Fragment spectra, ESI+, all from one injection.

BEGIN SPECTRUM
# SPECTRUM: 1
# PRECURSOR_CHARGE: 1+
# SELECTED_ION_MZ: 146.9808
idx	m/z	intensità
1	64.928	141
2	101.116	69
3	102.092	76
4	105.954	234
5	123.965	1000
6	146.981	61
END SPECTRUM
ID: Reads as inorganic or metal-containing ion. Confidence 0.80. RT = 265 s

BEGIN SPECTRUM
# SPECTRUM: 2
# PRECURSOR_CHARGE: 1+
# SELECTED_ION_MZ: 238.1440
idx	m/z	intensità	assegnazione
1	58.066	133	C3H8N+ (loss of C10H12O3)
2	60.081	95	C3H10N+ (loss of C10H10O3)
3	69.070	59	C5H9+ (loss of C8H11NO3)
4	71.048	50
5	71.049	64	C4H7O+ (loss of C9H13NO2)
6	73.029	52	C3H5O2+ (loss of C10H15NO)
7	80.948	74
8	84.960	92
9	86.097	161	C5H12N+ (loss of C8H8O3)
10	89.060	137
11	91.054	51	C7H7+ (loss of C6H13NO3)
12	91.891	63
13	105.034	58	C7H5O+ (loss of C6H15NO2)
14	109.065	81	C7H9O+ (loss of C6H11NO2)
15	121.102	72	C9H13+ (loss of C4H7NO3)
16	123.081	253	C8H11O+ (loss of C5H9NO2)
17	123.117	74	C9H15+ (loss of C4H5NO3)
18	135.044	111	C8H7O2+ (loss of C5H13NO)
19	146.061	64
20	147.068	134	C9H9NO+•
21	155.072	57	C8H11O3+ (loss of C5H9N)
22	163.076	104	C10H11O2+ (loss of C3H9NO)
23	164.875	70
24	178.123	937	C11H16NO+ (loss of C2H4O2)
25	179.126	78
26	181.050	87
27	194.118	131	C11H16NO2+ (loss of C2H4O)
28	198.222	66
29	238.144	1000	C13H20NO3+ precursor
END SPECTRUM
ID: Tentative composition C13H20NO3+. Confidence 0.83. RT = 248 s

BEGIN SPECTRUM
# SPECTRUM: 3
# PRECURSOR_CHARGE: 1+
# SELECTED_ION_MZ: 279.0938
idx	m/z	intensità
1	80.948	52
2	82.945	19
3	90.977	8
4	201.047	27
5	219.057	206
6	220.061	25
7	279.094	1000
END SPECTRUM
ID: Tentative composition C18H16OP+. RT = 252 s

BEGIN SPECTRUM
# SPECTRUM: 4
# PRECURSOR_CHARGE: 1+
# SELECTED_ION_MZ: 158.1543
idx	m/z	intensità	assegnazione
1	55.935	61
2	57.070	64	C4H9+ (loss of C5H11NO)
3	70.065	145	C4H8N+ (loss of C5H12O)
4	72.081	490	C4H10N+ (loss of C5H10O)
5	72.937	78
6	86.084	42
7	90.977	916
8	98.097	361	C6H12N+ (loss of C3H8O)
9	102.092	373	C5H12NO+ (loss of C4H8)
10	111.969	41
11	113.964	218
12	114.092	128	C6H12NO+ (loss of C3H8)
13	115.123	57
14	116.107	56	C6H14NO+ (loss of C3H6)
15	125.003	70
16	128.951	77
17	131.975	132
18	141.139	128
19	141.959	41
20	158.154	1000	C9H20NO+ precursor
END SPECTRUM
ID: C9H20NO+; most likely C9H19NO as [M+H]+. No structure assigned. Confidence 0.89. RT = 266 s.
Structure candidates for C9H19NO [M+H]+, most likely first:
N-(2-methylpropyl)pentanamide, CCCCC(=O)NCC(C)C, p=0.11
3-methyl-N-(2-methylpropyl)butanamide, CC(C)CNC(=O)CC(C)C, p=0.08
N,N-dibutylformamide, CCCCN(C=O)CCCC, p=0.04
something else, p=0.77

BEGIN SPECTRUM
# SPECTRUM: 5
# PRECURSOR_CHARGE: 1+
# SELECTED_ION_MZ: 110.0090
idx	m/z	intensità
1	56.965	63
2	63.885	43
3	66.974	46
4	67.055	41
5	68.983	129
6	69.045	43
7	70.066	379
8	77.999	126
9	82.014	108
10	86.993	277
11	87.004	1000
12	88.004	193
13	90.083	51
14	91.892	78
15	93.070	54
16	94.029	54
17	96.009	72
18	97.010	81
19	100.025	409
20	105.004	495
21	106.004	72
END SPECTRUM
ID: Reads as magnesium adduct ion (MgC3H4NO2+). Confidence 0.78. RT = 266 s

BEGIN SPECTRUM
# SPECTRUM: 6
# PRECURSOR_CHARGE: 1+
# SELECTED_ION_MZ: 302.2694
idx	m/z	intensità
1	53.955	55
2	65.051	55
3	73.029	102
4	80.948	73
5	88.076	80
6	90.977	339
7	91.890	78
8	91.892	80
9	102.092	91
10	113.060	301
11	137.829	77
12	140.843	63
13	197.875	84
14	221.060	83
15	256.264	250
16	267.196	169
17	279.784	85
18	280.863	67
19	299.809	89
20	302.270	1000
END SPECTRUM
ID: Tentative composition C17H36NO3+. A better scan would help confirm this. RT = 267 s

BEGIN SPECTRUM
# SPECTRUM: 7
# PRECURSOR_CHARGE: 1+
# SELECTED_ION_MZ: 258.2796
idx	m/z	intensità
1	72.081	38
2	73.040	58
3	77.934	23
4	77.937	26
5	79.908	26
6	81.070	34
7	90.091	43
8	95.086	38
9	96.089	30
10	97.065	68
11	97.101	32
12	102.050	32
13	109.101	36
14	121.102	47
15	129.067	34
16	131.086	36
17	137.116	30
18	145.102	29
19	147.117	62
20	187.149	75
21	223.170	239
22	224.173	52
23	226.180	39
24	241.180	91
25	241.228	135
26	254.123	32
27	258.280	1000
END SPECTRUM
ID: Tentative composition C16H36NO+. A better scan would help confirm this. RT = 270 s

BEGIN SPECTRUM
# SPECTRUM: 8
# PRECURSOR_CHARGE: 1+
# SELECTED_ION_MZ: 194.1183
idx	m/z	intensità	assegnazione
1	58.066	182	C3H8N+ (loss of C8H8O2)
2	83.930	39
3	89.060	96
4	107.049	30	C7H7O+ (loss of C4H9NO)
5	107.086	31	C8H11+ (loss of C3H5NO2)
6	112.006	32
7	126.972	50
8	130.017	133
9	131.952	45
10	133.086	38
11	135.044	545	C8H7O2+ (loss of C3H9N)
12	135.117	106	C10H15+ (loss of CHNO2)
13	149.962	45
14	172.978	31
15	194.118	1000	C11H16NO2+ precursor
END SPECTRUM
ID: Tentative composition C11H16NO2+. Confidence 0.62. RT = 262 s.
Structure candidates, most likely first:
(3-carboxyphenyl)methyl-trimethylazanium, C[N+](C)(C)Cc1cccc(C(=O)O)c1 as [M]+, p=0.34
(4-carboxyphenyl)methyl-trimethylazanium, C[N+](C)(C)Cc1ccc(C(=O)O)cc1 as [M]+, p=0.12
1,3-Benzodioxolylbutanamine, CCC(N)Cc1ccc2c(c1)OCO2 as [M+H]+, p=0.05
something else, p=0.49

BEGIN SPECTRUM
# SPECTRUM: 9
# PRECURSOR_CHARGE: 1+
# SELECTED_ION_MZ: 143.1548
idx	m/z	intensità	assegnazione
1	62.930	49
2	72.081	230	C4H10N+ (loss of C4H9N)
3	79.018	76
4	84.960	614
5	85.076	78	C4H9N2+ (loss of C4H10)
6	100.112	712	C6H14N+ (loss of C2H5N)
7	101.116	48
8	102.970	116
9	103.956	85
10	113.108	43	C6H13N2+ (loss of C2H6)
11	114.116	1000
12	115.119	86
13	121.967	345
14	143.155	157	C8H19N2+ precursor
END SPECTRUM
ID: C8H19N2+; most likely C8H18N2 as [M+H]+. No structure assigned. Confidence 0.75. RT = 254 s

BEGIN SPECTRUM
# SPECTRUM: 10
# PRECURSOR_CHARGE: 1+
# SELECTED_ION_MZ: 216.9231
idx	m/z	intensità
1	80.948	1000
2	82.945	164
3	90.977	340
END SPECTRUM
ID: Reads as salt cluster ion (C2O2ClF3Na3+). Confidence 0.97. RT = 257 s

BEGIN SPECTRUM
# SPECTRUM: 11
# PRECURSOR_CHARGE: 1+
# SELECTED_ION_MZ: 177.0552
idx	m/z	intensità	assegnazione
1	58.066	69
2	119.049	181	C8H7O+ (loss of C2H2O2)
3	149.024	1000	C8H5O3+ (loss of C2H4)
4	150.027	68
END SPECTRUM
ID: [M+H-H2O]+ of C10H10O4, probably Monoethyl phthalate, CCOC(=O)c1ccccc1C(=O)O. Confidence 0.74. RT = 267 s.
Structure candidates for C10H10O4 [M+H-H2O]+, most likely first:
Monoethyl phthalate, CCOC(=O)c1ccccc1C(=O)O, p=0.74
something else, p=0.26

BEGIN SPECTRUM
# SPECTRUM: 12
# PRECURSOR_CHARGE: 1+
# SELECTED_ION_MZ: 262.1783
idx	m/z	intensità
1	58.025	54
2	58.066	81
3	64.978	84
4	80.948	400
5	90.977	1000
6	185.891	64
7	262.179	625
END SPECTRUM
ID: Reads as inorganic or metal-containing ion. A better scan would help confirm this. Confidence 0.78. RT = 256 s

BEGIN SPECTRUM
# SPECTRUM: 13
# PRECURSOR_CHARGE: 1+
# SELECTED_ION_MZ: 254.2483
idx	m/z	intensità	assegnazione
1	57.070	145	C4H9+ (loss of C12H23NO)
2	58.066	56	C3H8N+ (loss of C13H24O)
3	60.045	301	C2H6NO+ (loss of C14H26)
4	69.070	485	C5H9+ (loss of C11H23NO)
5	80.948	105
6	82.945	125
7	83.086	466	C6H11+ (loss of C10H21NO)
8	87.044	81
9	91.890	61
10	91.892	69
11	95.086	125	C7H11+ (loss of C9H21NO)
12	97.101	231	C7H13+ (loss of C9H19NO)
13	100.076	59	C5H10NO+ (loss of C11H22)
14	105.070	154	C8H9+ (loss of C8H23NO)
15	111.117	185	C8H15+ (loss of C8H17NO)
16	119.086	78	C9H11+ (loss of C7H21NO)
17	119.840	55
18	121.102	71	C9H13+ (loss of C7H19NO)
19	122.143	59
20	123.081	79	C8H11O+ (loss of C8H21N)
21	128.954	87
22	137.097	96	C9H13O+ (loss of C7H19N)
23	159.117	100
24	166.210	57
25	195.211	86	C14H27+ (loss of C2H5NO)
26	197.118	88
27	212.238	460	C14H30N+ (loss of C2H2O)
28	232.929	175
29	250.940	77
30	254.248	1000	C16H32NO+ precursor
END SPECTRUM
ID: C16H32NO+; most likely C16H31NO as [M+H]+. No structure assigned. Confidence 0.85. RT = 267 s.
Structure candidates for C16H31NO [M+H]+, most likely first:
N-[(E)-tetradec-2-enyl]acetamide, CCCCCCCCCCCC=CCNC(C)=O, p=0.22
something else, p=0.78

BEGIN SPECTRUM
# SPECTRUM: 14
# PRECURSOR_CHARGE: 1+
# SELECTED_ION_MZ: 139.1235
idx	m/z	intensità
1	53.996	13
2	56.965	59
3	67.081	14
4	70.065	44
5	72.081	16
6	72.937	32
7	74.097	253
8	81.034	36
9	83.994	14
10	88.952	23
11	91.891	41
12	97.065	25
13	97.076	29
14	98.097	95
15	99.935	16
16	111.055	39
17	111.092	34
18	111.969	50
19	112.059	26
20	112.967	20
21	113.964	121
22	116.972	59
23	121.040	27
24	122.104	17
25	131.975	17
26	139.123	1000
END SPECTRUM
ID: Tentative composition C8H15N2+. A better scan would help confirm this. RT = 248 s

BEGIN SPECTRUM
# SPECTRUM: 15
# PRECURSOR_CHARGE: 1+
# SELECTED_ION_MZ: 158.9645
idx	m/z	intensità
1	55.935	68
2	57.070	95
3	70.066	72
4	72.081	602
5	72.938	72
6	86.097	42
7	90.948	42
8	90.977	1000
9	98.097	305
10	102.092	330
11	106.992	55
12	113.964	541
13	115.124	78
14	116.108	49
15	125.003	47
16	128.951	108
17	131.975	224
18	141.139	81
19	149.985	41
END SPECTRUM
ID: Reads as inorganic or metal-containing ion. A better scan would help confirm this. Confidence 0.78. RT = 264 s

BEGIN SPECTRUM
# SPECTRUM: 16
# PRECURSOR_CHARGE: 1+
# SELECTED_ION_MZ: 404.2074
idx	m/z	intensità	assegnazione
1	52.992	54
2	69.034	100	C4H5O+
3	75.109	71
4	80.948	284
5	86.902	68
6	90.977	160
7	97.065	73	C6H9O+
8	105.070	1000	C8H9+
9	111.107	74
10	121.065	353	C8H9O+
11	173.980	68
12	220.936	107
13	229.144	76	C12H21O4+ (loss of C10H9NO2)
14	304.325	77
15	356.899	81
END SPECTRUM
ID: [M+NH4]+ of C22H26O6; best candidate, uncertain: Cc1ccc(C2OC3COC(c4ccc(C)cc4)OC3C(C(O)CO)O2)cc1. Confidence 0.60. RT = 268 s.
Structure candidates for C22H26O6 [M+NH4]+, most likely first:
Cc1ccc(C2OC3COC(c4ccc(C)cc4)OC3C(C(O)CO)O2)cc1, p=0.60
something else, p=0.40

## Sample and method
Source: Homo sapiens
Mass spectrometer: Q Exactive
Study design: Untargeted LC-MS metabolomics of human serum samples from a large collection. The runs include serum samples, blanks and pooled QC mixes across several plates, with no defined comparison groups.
Material: serum
Title: U19 T1000 Serum Untargeted Metabolomics
